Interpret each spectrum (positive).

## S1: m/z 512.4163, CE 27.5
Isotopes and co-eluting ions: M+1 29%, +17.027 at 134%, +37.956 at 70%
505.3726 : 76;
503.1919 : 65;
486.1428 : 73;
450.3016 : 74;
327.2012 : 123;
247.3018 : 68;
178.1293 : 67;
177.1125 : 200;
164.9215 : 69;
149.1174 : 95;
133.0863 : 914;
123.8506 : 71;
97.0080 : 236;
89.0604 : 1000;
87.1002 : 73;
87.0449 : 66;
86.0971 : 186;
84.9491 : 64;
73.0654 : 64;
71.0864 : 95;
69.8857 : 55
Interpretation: Ion C26H58NO8+, likely [M+NH4]+ of C26H54O8; structure open. tR 3.4 min.
Peaks: 177.1125 C8H17O4+ | 149.1174 C7H17O3+ | 133.0863 C6H13O3+ | 89.0604 C4H9O2+ | 87.0449 C4H7O2+ | 73.0654 C4H9O+ | 71.0864 C5H11+
Candidates for C26H54O8 [M+NH4]+, with the chance of each: Dodecylheptaglycol, CCCCCCCCCCCCOCCOCCOCCOCCOCCOCCOCCO: 32% | CCCCCCCCCCC(C)OCCOCCOCCOCCOCCOCCOCCO (in silico): 4% | something else: 64%

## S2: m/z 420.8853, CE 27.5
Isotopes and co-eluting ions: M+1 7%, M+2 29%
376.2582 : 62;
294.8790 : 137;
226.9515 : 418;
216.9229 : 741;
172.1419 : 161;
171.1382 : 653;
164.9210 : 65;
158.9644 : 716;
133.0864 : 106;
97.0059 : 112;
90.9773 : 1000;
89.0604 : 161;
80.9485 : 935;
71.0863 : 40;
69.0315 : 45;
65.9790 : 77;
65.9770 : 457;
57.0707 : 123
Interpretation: Reads as inorganic or metal-containing ion. tR 3.5 min.

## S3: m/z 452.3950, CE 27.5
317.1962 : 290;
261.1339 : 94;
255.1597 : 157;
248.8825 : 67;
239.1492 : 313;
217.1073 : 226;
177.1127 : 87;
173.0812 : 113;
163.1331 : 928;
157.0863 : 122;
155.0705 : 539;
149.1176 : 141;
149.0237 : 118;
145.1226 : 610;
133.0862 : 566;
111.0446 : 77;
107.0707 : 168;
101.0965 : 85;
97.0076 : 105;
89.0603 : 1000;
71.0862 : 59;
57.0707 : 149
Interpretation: Ion C24H54NO6+, likely [M+NH4]+ of C24H50O6; structure open. The spectrum may be mixed. tR 3.6 min.
Peaks: 239.1492 C10H23O6+ | 173.0812 C8H13O4+ | 163.1331 C8H19O3+ | 157.0863 C8H13O3+ | 155.0705 C8H11O3+ | 149.1176 C7H17O3+ | 145.1226 C8H17O2+ | 111.0446 C6H7O2+ | 107.0707 C4H11O3+ | 101.0965 C6H13O+ | 71.0862 C5H11+ | 57.0707 C4H9+
Candidates for C24H50O6 [M+NH4]+, with the chance of each: CCCCCCCCCCCCCCOCCOCCOCCOCCOCCO: 19% | CCCCCCCCCCOCCOCCOCCOCCOCCOCCCC: 9% | something else: 72%

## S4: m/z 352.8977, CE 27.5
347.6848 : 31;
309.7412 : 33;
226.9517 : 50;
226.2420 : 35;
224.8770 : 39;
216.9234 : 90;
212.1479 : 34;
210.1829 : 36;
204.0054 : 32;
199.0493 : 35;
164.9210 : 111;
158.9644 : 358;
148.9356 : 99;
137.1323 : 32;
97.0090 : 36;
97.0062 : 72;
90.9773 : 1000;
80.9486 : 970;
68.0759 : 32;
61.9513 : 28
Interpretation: Reads as inorganic or metal-containing ion. tR 3.5 min.

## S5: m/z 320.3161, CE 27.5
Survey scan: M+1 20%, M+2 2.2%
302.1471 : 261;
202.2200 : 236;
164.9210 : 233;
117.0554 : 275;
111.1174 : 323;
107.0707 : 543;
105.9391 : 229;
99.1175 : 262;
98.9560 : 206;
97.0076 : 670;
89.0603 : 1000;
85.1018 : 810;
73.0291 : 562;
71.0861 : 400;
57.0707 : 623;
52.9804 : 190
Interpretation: Tentatively 2-(2-tetradecoxyethoxy)ethanol, CCCCCCCCCCCCCCOCCOCCO or a related isomer (C18H38O3, [M+NH4]+). tR 3.5 min.
Peaks: 111.1174 C8H15+ | 107.0707 C4H11O3+ | 99.1175 C7H15+ | 85.1018 C6H13+ | 73.0291 C3H5O2+ | 71.0861 C5H11+ | 57.0707 C4H9+
Candidates for C18H38O3 [M+NH4]+, with the chance of each: 2-(2-tetradecoxyethoxy)ethanol, CCCCCCCCCCCCCCOCCOCCO: 52% | something else: 48%

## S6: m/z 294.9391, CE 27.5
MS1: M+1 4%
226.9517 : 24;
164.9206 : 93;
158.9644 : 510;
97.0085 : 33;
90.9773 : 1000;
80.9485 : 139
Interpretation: Reads as inorganic or metal-containing ion. tR 3.5 min.

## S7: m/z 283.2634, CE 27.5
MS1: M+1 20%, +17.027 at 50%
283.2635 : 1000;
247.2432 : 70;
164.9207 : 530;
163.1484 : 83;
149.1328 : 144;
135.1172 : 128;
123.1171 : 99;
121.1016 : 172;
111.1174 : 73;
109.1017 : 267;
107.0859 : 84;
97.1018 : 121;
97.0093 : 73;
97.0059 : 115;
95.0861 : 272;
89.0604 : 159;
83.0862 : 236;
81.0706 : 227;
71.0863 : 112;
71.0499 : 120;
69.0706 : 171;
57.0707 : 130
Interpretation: Ion C18H35O2+, likely [M+H]+ of C18H34O2; structure open. tR 3.6 min.
Peaks: 283.2635 C18H35O2+ (precursor) | 247.2432 C18H31+ | 149.1328 C11H17+ | 135.1172 C10H15+ | 123.1171 C9H15+ | 121.1016 C9H13+ | 111.1174 C8H15+ | 109.1017 C8H13+ | 107.0859 C8H11+ | 97.1018 C7H13+ | 95.0861 C7H11+ | 83.0862 C6H11+ | 81.0706 C6H9+ | 71.0863 C5H11+ | 71.0499 C4H7O+ | 69.0706 C5H9+ | 57.0707 C4H9+

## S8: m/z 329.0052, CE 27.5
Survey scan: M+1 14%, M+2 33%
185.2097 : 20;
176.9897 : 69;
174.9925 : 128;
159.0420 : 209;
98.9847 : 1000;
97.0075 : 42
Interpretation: Tentative composition C9H19Cl3O4P+. The selected precursor is its M+2 isotope peak. tR 3.5 min.

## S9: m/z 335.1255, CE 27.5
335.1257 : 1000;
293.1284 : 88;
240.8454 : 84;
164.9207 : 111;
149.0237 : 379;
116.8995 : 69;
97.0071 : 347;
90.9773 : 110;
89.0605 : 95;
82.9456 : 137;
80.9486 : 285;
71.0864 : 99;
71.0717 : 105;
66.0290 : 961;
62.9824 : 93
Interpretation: The ion is C19H20NaO4+. Another ion of the same compound would help confirm this. Some main peaks are unassigned, so the spectrum may be mixed. The spectrum may be mixed. tR 3.6 min.

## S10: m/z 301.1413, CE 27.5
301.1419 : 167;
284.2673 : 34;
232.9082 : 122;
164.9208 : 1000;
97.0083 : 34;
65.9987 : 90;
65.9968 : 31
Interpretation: The ion is C16H22NaO4+. Another ion of the same compound would help confirm this. Some main peaks are unassigned, so the spectrum may be mixed. The spectrum may be mixed. tR 3.6 min.

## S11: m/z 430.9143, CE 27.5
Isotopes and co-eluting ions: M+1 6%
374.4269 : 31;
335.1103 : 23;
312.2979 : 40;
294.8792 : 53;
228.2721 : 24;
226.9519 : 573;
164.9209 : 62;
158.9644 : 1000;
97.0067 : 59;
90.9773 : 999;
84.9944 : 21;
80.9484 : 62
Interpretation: Probably not a sample metabolite as such: salt cluster ion, C6H6O12Na7+. tR 3.5 min.

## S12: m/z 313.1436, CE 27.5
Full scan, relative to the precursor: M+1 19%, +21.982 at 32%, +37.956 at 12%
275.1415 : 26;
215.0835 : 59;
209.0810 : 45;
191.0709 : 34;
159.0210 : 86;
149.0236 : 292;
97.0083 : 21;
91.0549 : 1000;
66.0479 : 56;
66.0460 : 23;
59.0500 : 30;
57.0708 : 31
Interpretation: [M+H]+ of C19H20O4; probably Benzyl butyl phthalate, CCCCOC(=O)c1ccccc1C(=O)OCc1ccccc1 or a near isomer. tR 3.5 min.
Peaks: 209.0810 C11H13O4+ | 149.0236 C8H5O3+ | 91.0549 C7H7+
Candidates for C19H20O4 [M+H]+, with the chance of each: Benzyl butyl phthalate, CCCCOC(=O)c1ccccc1C(=O)OCc1ccccc1: 83% | something else: 17%

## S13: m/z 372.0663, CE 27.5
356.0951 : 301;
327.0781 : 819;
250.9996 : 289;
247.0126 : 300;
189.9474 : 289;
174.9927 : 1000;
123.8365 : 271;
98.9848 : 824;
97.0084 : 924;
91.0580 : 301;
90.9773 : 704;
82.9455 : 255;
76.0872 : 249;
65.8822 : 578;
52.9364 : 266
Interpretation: Reads as inorganic or metal-containing ion. This scan alone may not settle the call. The spectrum may be mixed. tR 3.6 min.

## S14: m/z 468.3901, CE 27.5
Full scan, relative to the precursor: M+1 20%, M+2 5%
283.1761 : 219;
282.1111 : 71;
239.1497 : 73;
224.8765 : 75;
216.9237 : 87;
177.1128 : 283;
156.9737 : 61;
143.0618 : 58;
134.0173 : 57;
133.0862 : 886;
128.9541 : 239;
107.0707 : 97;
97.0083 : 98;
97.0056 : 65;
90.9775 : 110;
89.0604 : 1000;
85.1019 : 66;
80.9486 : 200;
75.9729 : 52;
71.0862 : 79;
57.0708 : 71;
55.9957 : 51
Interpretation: Ion C24H54NO7+, likely [M+NH4]+ of C24H50O7; structure open. Class: Organooxygen compounds. tR 3.6 min.
Peaks: 283.1761 C12H27O7+ | 239.1497 C10H23O6+ | 107.0707 C4H11O3+ | 85.1019 C6H13+ | 71.0862 C5H11+ | 57.0708 C4H9+
Candidates for C24H50O7 [M+NH4]+, with the chance of each: Hexaethylene glycol monododecyl ether, CCCCCCCCCCCCOCCOCCOCCOCCOCCOCCO: 19% | something else: 81%

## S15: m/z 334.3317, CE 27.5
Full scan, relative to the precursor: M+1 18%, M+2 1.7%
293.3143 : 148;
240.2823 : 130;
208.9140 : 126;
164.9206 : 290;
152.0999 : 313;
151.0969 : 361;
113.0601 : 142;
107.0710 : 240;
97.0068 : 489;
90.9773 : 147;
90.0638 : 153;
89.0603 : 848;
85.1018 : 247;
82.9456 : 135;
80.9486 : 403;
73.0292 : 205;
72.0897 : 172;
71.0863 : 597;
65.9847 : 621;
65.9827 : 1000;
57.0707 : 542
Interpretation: Low-mass fragments fit 113.0601 C6H9O2+, 107.0710 C4H11O3+, 89.0603 C4H9O2+, 85.1018 C6H13+. No formula scored well. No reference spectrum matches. tR 3.5 min.

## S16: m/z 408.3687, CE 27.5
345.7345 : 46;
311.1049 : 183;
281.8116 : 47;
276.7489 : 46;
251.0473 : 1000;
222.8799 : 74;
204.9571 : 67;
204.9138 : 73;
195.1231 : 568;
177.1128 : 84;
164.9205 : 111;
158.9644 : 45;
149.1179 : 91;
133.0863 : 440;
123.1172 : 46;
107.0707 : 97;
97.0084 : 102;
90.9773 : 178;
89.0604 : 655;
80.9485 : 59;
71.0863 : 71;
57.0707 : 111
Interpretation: Tentative composition C22H50NO5+. The spectrum may be mixed. tR 3.6 min.
Peaks: 195.1231 C8H19O5+ | 149.1179 C7H17O3+ | 123.1172 C9H15+ | 107.0707 C4H11O3+ | 71.0863 C5H11+ | 57.0707 C4H9+
Candidates for C22H46O5 [M+NH4]+, with the chance of each: 2-[2-[2-(2-tetradecoxyethoxy)ethoxy]ethoxy]ethanol, CCCCCCCCCCCCCCOCCOCCOCCOCCO: 39% | CCCCCCCCCCCCC(C)OCCOCCOCCOCCO (in silico): 3% | something else: 58%

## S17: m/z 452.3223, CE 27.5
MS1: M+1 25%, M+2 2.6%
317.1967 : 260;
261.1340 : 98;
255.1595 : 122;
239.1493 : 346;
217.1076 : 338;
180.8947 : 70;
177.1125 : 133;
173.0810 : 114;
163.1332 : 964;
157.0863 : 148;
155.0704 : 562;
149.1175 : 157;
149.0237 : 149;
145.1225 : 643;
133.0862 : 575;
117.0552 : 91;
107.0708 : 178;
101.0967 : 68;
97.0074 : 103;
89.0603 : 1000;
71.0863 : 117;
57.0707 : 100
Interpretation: [M+NH4]+ of C22H42O8, probably Bis[2-(2-butoxyethoxy)ethyl] hexandioate, CCCCOCCOCCOC(=O)CCCCC(=O)OCCOCCOCCCC. tR 3.5 min.
Peaks: 239.1493 C10H23O6+ | 217.1076 C10H17O5+ | 177.1125 C8H17O4+ | 173.0810 C8H13O4+ | 163.1332 C8H19O3+ (piece *OCCOCCOCCCC) | 157.0863 C8H13O3+ | 155.0704 C8H11O3+ | 149.1175 C7H17O3+ | 149.0237 C8H5O3+ | 145.1225 C8H17O2+ (piece *CCOCCOCCCC) | 133.0862 C6H13O3+ | 117.0552 C5H9O3+ | 107.0708 C4H11O3+ | 101.0967 C6H13O+ (piece *CCOCCCC) | 89.0603 C4H9O2+ | 71.0863 C5H11+ | 57.0707 C4H9+ (piece *CCCC)
Candidates for C22H42O8 [M+NH4]+, with the chance of each: Bis[2-(2-butoxyethoxy)ethyl] hexandioate, CCCCOCCOCCOC(=O)CCCCC(=O)OCCOCCOCCCC: 71% | something else: 29%

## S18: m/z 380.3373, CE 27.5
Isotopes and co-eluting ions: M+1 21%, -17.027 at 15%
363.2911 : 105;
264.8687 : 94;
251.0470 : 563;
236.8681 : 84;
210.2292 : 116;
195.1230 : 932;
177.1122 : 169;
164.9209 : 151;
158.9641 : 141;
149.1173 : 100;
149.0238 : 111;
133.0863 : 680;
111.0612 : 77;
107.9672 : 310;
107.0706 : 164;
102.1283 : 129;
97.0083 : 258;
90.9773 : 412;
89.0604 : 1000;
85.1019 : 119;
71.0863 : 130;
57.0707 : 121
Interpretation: Tentatively 3,6,9,12-Tetraoxatetracosan-1-ol, CCCCCCCCCCCCOCCOCCOCCOCCO or a related isomer (C20H42O5, [M+NH4]+). Class: Organooxygen compounds. tR 3.5 min.
Peaks: 195.1230 C8H19O5+ | 149.1173 C7H17O3+ | 107.0706 C4H11O3+ | 85.1019 C6H13+ | 71.0863 C5H11+ | 57.0707 C4H9+
Candidates for C20H42O5 [M+NH4]+, with the chance of each: 3,6,9,12-Tetraoxatetracosan-1-ol, CCCCCCCCCCCCOCCOCCOCCOCCO: 58% | 2-[2-[2-(2-dodecan-2-yloxyethoxy)ethoxy]ethoxy]ethanol, CCCCCCCCCCC(C)OCCOCCOCCOCCO: 15% | something else: 27%

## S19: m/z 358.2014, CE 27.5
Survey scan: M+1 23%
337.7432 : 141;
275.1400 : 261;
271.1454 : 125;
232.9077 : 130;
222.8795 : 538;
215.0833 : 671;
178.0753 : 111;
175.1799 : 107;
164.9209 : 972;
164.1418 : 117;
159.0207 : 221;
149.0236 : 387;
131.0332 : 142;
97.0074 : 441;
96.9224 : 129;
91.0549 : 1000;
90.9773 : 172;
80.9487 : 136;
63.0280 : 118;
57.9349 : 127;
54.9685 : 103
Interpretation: Tentative composition C21H28NO4+. The call may need more than this one scan. Some main peaks are unassigned, so the spectrum may be mixed. tR 3.5 min.

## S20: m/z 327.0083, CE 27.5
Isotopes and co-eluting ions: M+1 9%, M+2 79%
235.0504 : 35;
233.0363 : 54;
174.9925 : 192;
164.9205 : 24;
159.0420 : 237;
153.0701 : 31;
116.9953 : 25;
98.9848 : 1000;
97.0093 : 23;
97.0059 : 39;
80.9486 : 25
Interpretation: Tentative composition C9H19Cl3O4P+. tR 3.5 min.

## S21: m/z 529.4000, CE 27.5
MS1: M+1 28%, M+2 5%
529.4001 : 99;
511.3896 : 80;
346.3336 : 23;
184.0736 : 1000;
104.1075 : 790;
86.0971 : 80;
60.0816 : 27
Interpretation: Candidate ion formulas, none certain: C32H53N2O4+ (81% of fragment height). If right, neutral C32H52N2O4, [M+H]+. Assuming C32H53N2O4+: fragments: 511.3896 C32H51N2O3+, 104.1075 C5H14NO+, 86.0971 C5H12N+. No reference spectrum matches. tR 3.6 min.

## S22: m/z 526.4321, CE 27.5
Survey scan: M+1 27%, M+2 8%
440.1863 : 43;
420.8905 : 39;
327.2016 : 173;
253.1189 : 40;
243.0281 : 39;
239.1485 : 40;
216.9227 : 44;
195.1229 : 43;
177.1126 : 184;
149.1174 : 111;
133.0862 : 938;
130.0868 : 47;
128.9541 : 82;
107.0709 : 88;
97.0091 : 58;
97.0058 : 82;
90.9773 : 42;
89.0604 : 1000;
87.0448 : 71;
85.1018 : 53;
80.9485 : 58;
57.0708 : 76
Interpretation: Ion C27H60NO8+, likely [M+NH4]+ of C27H56O8; structure open. Class: Organooxygen compounds. tR 3.5 min.
Peaks: 327.2016 C14H31O8+ | 195.1229 C8H19O5+ | 149.1174 C7H17O3+ | 107.0709 C4H11O3+ | 87.0448 C4H7O2+ | 85.1018 C6H13+ | 57.0708 C4H9+
Candidates for C27H56O8 [M+NH4]+, with the chance of each: CCCCCCCCCCCCCOCCOCCOCCOCCOCCOCCOCCO: 27% | CC(C)CCCCCCCCCCOCCOCCOCCOCCOCCOCCOCCO: 7% | CCCCCCCCCCCC(C)OCCOCCOCCOCCOCCOCCOCCO (in silico): 4% | something else: 62%

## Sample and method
Sample origin: Homo sapiens
Acquired on: Thermo Q Exactive Orbitrap
Preparation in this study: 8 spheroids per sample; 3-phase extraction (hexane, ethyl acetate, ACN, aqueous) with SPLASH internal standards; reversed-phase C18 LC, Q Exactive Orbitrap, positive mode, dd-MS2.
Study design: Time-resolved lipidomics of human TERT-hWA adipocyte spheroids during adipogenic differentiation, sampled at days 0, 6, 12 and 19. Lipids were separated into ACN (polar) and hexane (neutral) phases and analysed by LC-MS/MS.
Sample metadata: strain: TERT-hWA; extract: ACN phase; material: Adipocyte spheroids; treatment: adipogenic differentiation cocktail; time: day 0; method: ACN phase; reversed phase C18; positive mode
Dataset: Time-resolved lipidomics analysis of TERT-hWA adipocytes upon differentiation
